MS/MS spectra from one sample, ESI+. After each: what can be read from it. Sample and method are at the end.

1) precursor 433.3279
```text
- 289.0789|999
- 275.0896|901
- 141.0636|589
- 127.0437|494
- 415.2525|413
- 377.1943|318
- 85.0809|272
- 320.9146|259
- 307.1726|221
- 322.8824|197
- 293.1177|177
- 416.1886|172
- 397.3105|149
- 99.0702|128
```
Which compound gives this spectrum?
Ion formula probably C27H45O4+. This scan alone may not settle the call. Some main peaks are unassigned, so the spectrum may be mixed. tR 30.3 min.

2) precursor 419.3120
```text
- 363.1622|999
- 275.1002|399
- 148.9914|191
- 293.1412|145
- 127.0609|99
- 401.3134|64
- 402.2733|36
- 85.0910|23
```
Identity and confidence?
The ion is C26H43O4+. This scan alone may not settle the call. Some main peaks are unassigned, so the spectrum may be mixed. tR 30.4 min.

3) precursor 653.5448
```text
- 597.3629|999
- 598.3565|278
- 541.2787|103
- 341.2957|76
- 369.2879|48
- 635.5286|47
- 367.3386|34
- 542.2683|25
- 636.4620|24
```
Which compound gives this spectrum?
Ion formula probably C41H74NaO4+. This ion alone may not settle the call. Some main peaks are unassigned, so the spectrum may be mixed. tR 30.4 min.

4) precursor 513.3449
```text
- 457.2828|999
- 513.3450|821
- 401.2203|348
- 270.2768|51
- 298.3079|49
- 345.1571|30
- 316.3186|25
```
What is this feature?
Ion formula probably C32H50O3P+. Confidence 0.72. tR 30.5 min.
Possible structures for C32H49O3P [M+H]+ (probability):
0.12 CC(C)COp1oc2c(C(C)(C)C)cc(C(C)(C)C)cc2c2cc(C(C)(C)C)cc(C(C)(C)C)c2o1
0.08 CCCCOp1oc2c(C(C)(C)C)cc(C(C)(C)C)cc2c2cc(C(C)(C)C)cc(C(C)(C)C)c2o1 (in silico)
0.04 CC(C)COp1oc2c(CC(C)C)cc(CC(C)C)cc2c2cc(CC(C)C)cc(CC(C)C)c2o1
0.76 none of these
Fragment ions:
m/z 513.3450 precursor
m/z 457.2828 C28H42O3P+ (loss of C4H8)
m/z 401.2203 C24H34O3P+

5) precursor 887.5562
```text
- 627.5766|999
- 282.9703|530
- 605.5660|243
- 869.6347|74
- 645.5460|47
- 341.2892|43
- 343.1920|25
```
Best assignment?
Ion formula probably C47H84O13P+. This scan alone may not settle the call. tR 30.6 min.

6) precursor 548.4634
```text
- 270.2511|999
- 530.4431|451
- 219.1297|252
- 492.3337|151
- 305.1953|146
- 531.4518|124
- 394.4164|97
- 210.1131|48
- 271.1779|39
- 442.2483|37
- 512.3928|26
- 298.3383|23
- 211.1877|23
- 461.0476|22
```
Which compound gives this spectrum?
Ion formula probably C34H62NO4+. This scan alone may not settle the call. Some main peaks are unassigned, so the spectrum may be mixed. tR 30.7 min.

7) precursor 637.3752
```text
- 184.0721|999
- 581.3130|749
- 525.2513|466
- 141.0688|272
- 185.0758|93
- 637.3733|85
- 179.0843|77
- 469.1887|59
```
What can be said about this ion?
Neutral losses: C4H8 to 581.3130. Small ions: 141.0688 C11H9+. Formula candidates: C32H53N4O9+ 0.14. tR 30.7 min.

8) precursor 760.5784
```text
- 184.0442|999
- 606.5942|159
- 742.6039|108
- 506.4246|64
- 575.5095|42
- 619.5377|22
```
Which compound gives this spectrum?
The ion is C42H83NO8P+. This scan alone may not settle the call. tR 30.7 min.

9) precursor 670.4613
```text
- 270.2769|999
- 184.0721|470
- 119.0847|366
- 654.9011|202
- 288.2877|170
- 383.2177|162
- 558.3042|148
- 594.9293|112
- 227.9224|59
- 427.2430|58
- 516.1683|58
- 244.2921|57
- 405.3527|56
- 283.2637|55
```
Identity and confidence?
Formula candidates: C40H64NO7+ 0.58. The first would be C40H63NO7 as [M+H]+. If C40H64NO7+: assigned ions: 427.2430 C26H35O5+, 383.2177 C24H31O4+, 288.2877 C17H38NO2+, 270.2769 C17H36NO+, 119.0847 C9H11+. tR 30.9 min.

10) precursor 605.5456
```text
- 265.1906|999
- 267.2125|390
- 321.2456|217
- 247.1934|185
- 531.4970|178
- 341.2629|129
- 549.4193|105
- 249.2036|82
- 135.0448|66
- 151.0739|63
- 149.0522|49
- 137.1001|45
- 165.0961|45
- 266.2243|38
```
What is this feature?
The ion is C39H73O4+. This scan alone may not settle the call. tR 31.1 min.

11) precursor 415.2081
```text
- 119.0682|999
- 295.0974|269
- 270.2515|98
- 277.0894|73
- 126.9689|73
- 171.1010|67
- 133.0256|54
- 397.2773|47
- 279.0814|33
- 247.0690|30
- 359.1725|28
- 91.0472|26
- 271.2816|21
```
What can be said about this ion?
Ion formula probably C24H31O6+. This scan alone may not settle the call. Some main peaks are unassigned, so the spectrum may be mixed. tR 31.2 min.

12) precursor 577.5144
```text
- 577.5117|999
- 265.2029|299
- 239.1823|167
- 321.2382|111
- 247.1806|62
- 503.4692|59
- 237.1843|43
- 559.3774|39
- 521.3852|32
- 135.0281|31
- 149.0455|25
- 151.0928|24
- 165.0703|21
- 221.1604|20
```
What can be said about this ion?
The ion is C37H69O4+. This scan alone may not settle the call. tR 31.2 min.

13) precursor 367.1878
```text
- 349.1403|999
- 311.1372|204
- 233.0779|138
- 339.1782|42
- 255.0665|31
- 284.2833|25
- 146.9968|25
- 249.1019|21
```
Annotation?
The ion is C23H27O4+. This scan alone may not settle the call. Some main peaks are unassigned, so the spectrum may be mixed. tR 31.3 min.

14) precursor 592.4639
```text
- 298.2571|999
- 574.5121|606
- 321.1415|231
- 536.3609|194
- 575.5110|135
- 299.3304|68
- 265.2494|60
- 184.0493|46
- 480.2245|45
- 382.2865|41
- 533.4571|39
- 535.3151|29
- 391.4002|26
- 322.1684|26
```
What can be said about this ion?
The ion is C32H67NO6P+. This scan alone may not settle the call. tR 31.3 min.

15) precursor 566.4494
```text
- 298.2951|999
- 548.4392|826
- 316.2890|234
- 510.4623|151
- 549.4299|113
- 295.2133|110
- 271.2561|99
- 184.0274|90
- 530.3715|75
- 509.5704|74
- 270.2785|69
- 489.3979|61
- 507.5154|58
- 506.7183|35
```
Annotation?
The ion is C30H65NO6P+. This scan alone may not settle the call. tR 31.4 min.

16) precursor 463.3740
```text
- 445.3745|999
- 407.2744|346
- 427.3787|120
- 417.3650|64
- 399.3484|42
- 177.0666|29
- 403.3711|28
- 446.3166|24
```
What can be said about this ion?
The ion is C29H51O4+. This scan alone may not settle the call. Some main peaks are unassigned, so the spectrum may be mixed. tR 31.5 min.

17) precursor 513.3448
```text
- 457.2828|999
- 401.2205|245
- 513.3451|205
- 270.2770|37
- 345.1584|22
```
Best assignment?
Ion formula probably C32H50O3P+. Confidence 0.72. tR 31.6 min.
Possible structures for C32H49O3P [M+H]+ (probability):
0.12 CC(C)COp1oc2c(C(C)(C)C)cc(C(C)(C)C)cc2c2cc(C(C)(C)C)cc(C(C)(C)C)c2o1
0.08 CCCCOp1oc2c(C(C)(C)C)cc(C(C)(C)C)cc2c2cc(C(C)(C)C)cc(C(C)(C)C)c2o1 (in silico)
0.04 CC(C)COp1oc2c(CC(C)C)cc(CC(C)C)cc2c2cc(CC(C)C)cc(CC(C)C)c2o1
0.76 none of these
Fragment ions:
m/z 513.3451 precursor
m/z 457.2828 C28H42O3P+ (loss of C4H8)
m/z 401.2205 C24H34O3P+

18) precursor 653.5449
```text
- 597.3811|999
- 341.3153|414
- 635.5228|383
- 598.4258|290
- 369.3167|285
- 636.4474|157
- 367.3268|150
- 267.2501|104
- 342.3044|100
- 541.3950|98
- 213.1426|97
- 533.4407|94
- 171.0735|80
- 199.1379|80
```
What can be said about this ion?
The ion is C43H73O4+. This scan alone may not settle the call. Some main peaks are unassigned, so the spectrum may be mixed. tR 31.6 min.

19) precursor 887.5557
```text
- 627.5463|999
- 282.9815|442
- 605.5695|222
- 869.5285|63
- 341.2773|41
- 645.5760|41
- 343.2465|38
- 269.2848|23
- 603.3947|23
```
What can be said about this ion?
Ion formula probably C45H85NaO13P+. This scan alone may not settle the call. tR 31.7 min.

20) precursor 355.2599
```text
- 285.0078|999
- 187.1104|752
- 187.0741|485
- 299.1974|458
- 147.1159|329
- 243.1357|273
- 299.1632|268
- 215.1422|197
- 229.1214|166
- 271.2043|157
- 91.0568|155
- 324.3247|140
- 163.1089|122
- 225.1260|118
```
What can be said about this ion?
Ion formula probably C24H35O2+. This scan alone may not settle the call. Confidence 0.71. tR 31.7 min.
Fragment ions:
m/z 299.1974 C20H27O2+ (loss of C4H8)
m/z 271.2043 C19H27O+ (loss of C5H8O)
m/z 243.1357 C16H19O2+
m/z 229.1214 C15H17O2+
m/z 225.1260 C16H17O+
m/z 215.1422 C15H19O+
m/z 187.1104 C13H15O+
m/z 187.0741 C12H11O2+
m/z 147.1159 C11H15+

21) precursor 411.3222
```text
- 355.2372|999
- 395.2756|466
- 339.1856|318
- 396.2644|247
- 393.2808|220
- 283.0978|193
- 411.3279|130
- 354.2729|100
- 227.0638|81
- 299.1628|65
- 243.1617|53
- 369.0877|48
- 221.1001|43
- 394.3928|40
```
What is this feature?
Ion formula probably C28H43O2+. This scan alone may not settle the call. Some main peaks are unassigned, so the spectrum may be mixed. tR 31.7 min.

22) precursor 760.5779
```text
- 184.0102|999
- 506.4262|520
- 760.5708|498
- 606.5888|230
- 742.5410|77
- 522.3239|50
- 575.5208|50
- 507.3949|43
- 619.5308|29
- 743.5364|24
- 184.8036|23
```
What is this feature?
Ion formula probably C42H83NO8P+. This scan alone may not settle the call. tR 31.8 min.

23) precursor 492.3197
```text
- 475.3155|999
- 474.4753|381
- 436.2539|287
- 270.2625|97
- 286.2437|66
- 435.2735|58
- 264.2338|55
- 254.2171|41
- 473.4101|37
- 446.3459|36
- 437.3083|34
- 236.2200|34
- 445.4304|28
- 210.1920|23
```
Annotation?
Ion formula probably C28H47NO4P+. This ion alone may not settle the call. Confidence 0.90. tR 31.9 min.
Fragment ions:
m/z 475.3155 C28H46NO3P+•

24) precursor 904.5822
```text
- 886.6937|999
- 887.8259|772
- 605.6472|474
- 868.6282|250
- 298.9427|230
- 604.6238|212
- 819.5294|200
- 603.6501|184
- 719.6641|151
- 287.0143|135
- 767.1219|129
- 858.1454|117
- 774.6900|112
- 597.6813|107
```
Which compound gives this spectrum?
Ion formula probably C47H87NO13P+. Some main peaks are unassigned, so the spectrum may be mixed. tR 32.0 min.

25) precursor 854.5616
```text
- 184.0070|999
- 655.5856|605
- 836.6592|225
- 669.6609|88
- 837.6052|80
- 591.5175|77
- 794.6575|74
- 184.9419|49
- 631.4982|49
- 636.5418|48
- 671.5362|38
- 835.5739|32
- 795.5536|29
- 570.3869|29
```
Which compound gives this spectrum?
Ion formula probably C50H81NO8P+. This scan alone may not settle the call. tR 32.0 min.

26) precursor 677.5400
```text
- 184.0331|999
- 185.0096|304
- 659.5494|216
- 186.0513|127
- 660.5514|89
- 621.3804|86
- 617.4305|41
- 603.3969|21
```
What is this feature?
Ion formula probably C43H74NaO4+. This ion alone may not settle the call. Some main peaks are unassigned, so the spectrum may be mixed. tR 32.1 min.

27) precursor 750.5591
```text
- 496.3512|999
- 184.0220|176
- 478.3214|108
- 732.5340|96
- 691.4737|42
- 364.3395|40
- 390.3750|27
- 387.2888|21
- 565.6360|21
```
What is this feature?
Ion formula probably C40H81NO9P+. This scan alone may not settle the call. tR 32.1 min.

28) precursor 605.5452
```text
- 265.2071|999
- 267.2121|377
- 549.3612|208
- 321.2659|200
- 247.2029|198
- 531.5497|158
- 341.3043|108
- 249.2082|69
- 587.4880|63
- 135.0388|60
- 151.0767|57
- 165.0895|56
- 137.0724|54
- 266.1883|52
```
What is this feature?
Ion formula probably C39H73O4+. This scan alone may not settle the call. tR 32.3 min.

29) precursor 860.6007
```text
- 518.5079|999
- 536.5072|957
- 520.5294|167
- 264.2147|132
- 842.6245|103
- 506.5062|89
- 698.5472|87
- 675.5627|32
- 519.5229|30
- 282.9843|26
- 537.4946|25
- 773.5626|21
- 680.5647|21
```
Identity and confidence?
Ion formula probably C46H86NO13+. This scan alone may not settle the call. tR 32.4 min.

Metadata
Species: Homo sapiens
Acquired on: LTQ Orbitrap Velos
Preparation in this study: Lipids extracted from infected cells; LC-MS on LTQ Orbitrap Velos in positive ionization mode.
Run details: strain: 2B4; dose: MOI 5; treatment: icSARS-CoV infection; material: cells; time: 36 h post-infection; method: lipidomics, positive ionization, LTQ Orbitrap Velos
Title: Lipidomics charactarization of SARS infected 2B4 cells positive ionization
Keywords: proteomics
